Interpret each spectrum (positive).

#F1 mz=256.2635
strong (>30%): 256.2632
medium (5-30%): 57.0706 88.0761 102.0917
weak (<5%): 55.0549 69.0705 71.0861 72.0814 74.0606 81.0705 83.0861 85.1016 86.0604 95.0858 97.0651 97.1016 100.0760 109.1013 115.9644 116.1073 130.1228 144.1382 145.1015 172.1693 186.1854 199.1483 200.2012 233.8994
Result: Small ions: 130.1228 C7H16NO+, 116.1073 C6H14NO+, 102.0917 C5H12NO+, 100.0760 C5H10NO+, 97.1016 C7H13+, 88.0761 C4H10NO+, 85.1016 C6H13+, 83.0861 C6H11+, 74.0606 C3H8NO+, 72.0814 C4H10N+, 71.0861 C5H11+. It comes off at 7.1 min.

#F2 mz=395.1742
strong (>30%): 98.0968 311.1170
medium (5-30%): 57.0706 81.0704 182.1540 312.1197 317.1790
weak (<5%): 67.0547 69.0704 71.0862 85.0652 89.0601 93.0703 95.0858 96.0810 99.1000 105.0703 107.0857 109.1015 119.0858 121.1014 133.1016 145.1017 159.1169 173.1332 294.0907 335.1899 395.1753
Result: Small ions: 98.0968 C6H12N+, 81.0704 C6H9+. It comes off at 6.9 min.

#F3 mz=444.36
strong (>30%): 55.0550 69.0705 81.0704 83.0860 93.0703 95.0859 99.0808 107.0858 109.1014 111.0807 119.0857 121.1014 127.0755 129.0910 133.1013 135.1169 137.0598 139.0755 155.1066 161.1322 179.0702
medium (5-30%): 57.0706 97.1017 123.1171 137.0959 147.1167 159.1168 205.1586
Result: Small ions: 159.1168 C12H15+, 155.1066 C9H15O2+, 147.1167 C11H15+, 139.0755 C8H11O2+, 137.0959 C9H13O+, 137.0598 C8H9O2+, 129.0910 C7H13O2+, 127.0755 C7H11O2+, 123.1171 C9H15+, 119.0857 C9H11+, 111.0807 C7H11O+, 109.1014 C8H13+, 107.0858 C8H11+, 99.0808 C6H11O+, 97.1017 C7H13+, 95.0859 C7H11+, 93.0703 C7H9+, 83.0860 C6H11+, 81.0704 C6H9+. It comes off at 7.1 min.

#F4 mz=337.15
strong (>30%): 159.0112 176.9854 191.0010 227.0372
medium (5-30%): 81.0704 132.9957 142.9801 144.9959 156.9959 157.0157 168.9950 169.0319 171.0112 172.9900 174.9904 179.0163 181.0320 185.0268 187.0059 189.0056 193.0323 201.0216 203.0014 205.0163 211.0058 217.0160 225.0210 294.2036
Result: Small ions: 81.0704 C6H9+. It comes off at 6.9 min.

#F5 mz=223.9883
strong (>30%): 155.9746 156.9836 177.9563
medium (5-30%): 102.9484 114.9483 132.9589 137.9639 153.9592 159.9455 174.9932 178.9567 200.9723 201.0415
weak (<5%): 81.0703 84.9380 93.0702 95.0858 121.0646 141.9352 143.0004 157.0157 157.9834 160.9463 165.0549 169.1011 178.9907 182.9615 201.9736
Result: Reads as inorganic or metal-containing ion. (p = 0.80). It comes off at 7.0 min.

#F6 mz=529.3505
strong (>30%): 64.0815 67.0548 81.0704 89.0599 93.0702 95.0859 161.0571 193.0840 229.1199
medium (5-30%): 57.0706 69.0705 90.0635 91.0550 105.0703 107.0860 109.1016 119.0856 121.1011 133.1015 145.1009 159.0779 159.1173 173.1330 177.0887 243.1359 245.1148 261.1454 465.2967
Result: Small ions: 173.1330 C13H17+, 159.1173 C12H15+, 145.1009 C11H13+, 119.0856 C9H11+, 109.1016 C8H13+, 107.0860 C8H11+, 105.0703 C8H9+, 95.0859 C7H11+, 93.0702 C7H9+, 89.0599 C4H9O2+, 81.0704 C6H9+. Possible markers: 89.0599 (polyethylene glycol unit). It comes off at 7.0 min.

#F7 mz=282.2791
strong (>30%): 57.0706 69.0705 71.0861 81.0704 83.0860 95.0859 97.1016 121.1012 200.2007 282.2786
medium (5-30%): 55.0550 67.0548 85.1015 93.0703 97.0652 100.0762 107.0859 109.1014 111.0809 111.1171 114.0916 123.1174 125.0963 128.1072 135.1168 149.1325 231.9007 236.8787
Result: Small ions: 128.1072 C7H14NO+, 125.0963 C8H13O+, 123.1174 C9H15+, 114.0916 C6H12NO+, 111.1171 C8H15+, 111.0809 C7H11O+, 109.1014 C8H13+, 100.0762 C5H10NO+, 97.1016 C7H13+, 97.0652 C6H9O+, 95.0859 C7H11+, 85.1015 C6H13+, 83.0860 C6H11+, 81.0704 C6H9+, 71.0861 C5H11+, 67.0548 C5H7+. It comes off at 6.9 min.

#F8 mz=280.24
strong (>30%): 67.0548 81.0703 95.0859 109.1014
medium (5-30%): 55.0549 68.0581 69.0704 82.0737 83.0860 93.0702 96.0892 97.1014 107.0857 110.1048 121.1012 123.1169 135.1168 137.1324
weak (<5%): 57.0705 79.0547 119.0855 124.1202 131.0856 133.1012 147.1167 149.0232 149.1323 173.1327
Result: Small ions: 137.1324 C10H17+, 123.1169 C9H15+, 109.1014 C8H13+, 107.0857 C8H11+, 97.1014 C7H13+, 95.0859 C7H11+, 93.0702 C7H9+, 83.0860 C6H11+, 81.0703 C6H9+, 69.0704 C5H9+. It comes off at 6.9 min.

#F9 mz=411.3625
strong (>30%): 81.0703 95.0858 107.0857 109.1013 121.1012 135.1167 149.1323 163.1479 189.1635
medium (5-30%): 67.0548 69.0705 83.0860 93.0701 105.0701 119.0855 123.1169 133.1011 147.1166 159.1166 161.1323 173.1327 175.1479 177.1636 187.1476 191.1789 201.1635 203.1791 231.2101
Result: Small ions: 173.1327 C13H17+, 163.1479 C12H19+, 161.1323 C12H17+, 159.1166 C12H15+, 149.1323 C11H17+, 147.1166 C11H15+, 123.1169 C9H15+, 119.0855 C9H11+, 109.1013 C8H13+, 107.0857 C8H11+, 105.0701 C8H9+, 95.0858 C7H11+, 93.0701 C7H9+, 83.0860 C6H11+, 81.0703 C6H9+, 69.0705 C5H9+, 67.0548 C5H7+. It comes off at 7.0 min.

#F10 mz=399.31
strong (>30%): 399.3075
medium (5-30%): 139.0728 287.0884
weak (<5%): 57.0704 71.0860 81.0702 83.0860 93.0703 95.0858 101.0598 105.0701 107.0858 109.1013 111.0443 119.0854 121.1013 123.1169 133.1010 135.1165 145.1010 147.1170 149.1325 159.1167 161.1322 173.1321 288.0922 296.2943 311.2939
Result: Small ions: 161.1322 C12H17+, 159.1167 C12H15+, 149.1325 C11H17+, 147.1170 C11H15+, 145.1010 C11H13+, 123.1169 C9H15+, 119.0854 C9H11+, 111.0443 C6H7O2+, 109.1013 C8H13+, 107.0858 C8H11+, 105.0701 C8H9+, 101.0598 C5H9O2+, 95.0858 C7H11+, 93.0703 C7H9+, 83.0860 C6H11+, 81.0702 C6H9+, 71.0860 C5H11+, 57.0704 C4H9+. It comes off at 7.0 min.

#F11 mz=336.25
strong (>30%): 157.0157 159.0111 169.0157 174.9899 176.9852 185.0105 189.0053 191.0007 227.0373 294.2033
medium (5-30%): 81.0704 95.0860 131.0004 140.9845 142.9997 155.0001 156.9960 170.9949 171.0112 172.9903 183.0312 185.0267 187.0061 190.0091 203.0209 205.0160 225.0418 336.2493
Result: Small ions: 95.0860 C7H11+, 81.0704 C6H9+. It comes off at 6.9 min.

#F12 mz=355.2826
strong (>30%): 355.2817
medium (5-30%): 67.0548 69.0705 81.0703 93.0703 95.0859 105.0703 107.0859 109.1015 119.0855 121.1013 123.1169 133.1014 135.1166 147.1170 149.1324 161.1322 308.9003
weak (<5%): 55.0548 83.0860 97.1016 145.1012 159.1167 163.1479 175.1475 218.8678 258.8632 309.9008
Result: Small ions: 163.1479 C12H19+, 149.1324 C11H17+, 147.1170 C11H15+, 145.1012 C11H13+, 123.1169 C9H15+, 119.0855 C9H11+, 109.1015 C8H13+, 107.0859 C8H11+, 105.0703 C8H9+, 97.1016 C7H13+, 95.0859 C7H11+, 93.0703 C7H9+, 83.0860 C6H11+, 81.0703 C6H9+, 69.0705 C5H9+. It comes off at 7.0 min.

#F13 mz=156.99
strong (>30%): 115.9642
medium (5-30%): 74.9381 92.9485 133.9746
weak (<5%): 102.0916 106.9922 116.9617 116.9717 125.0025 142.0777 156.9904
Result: Reads as inorganic or metal-containing ion. (p = 0.80). It comes off at 7.0 min.

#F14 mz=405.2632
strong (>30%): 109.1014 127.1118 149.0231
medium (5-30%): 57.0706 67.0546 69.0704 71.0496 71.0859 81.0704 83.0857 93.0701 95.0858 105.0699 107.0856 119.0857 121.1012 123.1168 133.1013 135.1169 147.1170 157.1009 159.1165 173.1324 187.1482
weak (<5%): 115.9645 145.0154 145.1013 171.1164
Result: Small ions: 173.1324 C13H17+, 149.0231 C8H5O3+, 147.1170 C11H15+, 127.1118 C8H15O+, 123.1168 C9H15+, 119.0857 C9H11+, 109.1014 C8H13+, 107.0856 C8H11+, 105.0699 C8H9+, 95.0858 C7H11+, 93.0701 C7H9+, 83.0857 C6H11+, 81.0704 C6H9+, 71.0859 C5H11+, 71.0496 C4H7O+, 69.0704 C5H9+, 67.0546 C5H7+. Possible markers: 149.0231 (phthalate). It comes off at 7.0 min.

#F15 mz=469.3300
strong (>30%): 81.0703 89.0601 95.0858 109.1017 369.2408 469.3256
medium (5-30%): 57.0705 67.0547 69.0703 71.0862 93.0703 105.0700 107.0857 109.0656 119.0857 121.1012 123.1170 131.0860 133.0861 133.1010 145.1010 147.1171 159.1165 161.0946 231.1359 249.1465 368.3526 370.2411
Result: Small ions: 147.1171 C11H15+, 145.1010 C11H13+, 131.0860 C10H11+, 123.1170 C9H15+, 119.0857 C9H11+, 109.1017 C8H13+, 107.0857 C8H11+, 105.0700 C8H9+, 95.0858 C7H11+, 93.0703 C7H9+, 89.0601 C4H9O2+, 81.0703 C6H9+, 69.0703 C5H9+, 67.0547 C5H7+. Possible markers: 89.0601 (polyethylene glycol unit). It comes off at 7.1 min.

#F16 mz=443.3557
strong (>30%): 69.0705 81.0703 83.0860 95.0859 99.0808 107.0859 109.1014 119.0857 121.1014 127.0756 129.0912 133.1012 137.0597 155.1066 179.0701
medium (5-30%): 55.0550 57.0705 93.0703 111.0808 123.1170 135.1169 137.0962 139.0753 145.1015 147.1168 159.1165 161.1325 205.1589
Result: Small ions: 161.1325 C12H17+, 155.1066 C9H15O2+, 147.1168 C11H15+, 145.1015 C11H13+, 137.0962 C9H13O+, 129.0912 C7H13O2+, 127.0756 C7H11O2+, 123.1170 C9H15+, 119.0857 C9H11+, 111.0808 C7H11O+, 109.1014 C8H13+, 107.0859 C8H11+, 99.0808 C6H11O+, 95.0859 C7H11+, 93.0703 C7H9+, 83.0860 C6H11+, 81.0703 C6H9+. It comes off at 7.1 min.

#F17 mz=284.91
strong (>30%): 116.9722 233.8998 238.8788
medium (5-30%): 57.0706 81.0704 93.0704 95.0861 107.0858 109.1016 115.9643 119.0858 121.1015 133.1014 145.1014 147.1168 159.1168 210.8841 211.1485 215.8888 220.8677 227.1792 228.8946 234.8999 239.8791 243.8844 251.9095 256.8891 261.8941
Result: Reads as inorganic or metal-containing ion. (p = 0.80). It comes off at 7.1 min.

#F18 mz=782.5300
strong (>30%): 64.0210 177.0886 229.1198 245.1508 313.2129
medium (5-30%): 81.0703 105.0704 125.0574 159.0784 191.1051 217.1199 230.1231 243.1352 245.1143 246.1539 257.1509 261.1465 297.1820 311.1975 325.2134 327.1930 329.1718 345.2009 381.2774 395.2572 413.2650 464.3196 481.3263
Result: Small ions: 105.0704 C8H9+, 81.0703 C6H9+. It comes off at 7.1 min.

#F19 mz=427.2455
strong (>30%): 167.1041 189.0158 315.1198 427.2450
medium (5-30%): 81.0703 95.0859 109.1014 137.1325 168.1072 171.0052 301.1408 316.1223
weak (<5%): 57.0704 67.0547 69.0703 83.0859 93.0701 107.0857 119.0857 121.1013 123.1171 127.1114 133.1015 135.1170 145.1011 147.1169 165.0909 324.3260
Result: Small ions: 137.1325 C10H17+, 109.1014 C8H13+, 95.0859 C7H11+, 81.0703 C6H9+. It comes off at 7.0 min.

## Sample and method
Organism: Euphorbiaceae
Instrument: Q-Exactive Plus
Preparation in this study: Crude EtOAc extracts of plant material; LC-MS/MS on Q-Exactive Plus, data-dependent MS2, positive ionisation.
Extract: ethyl acetate
Material: plant crude extract
Method: Q-Exactive Plus, ddMS2, positive mode
Setting: New Caledonia
Dataset: New Caledonian Euphorbiaceae part2
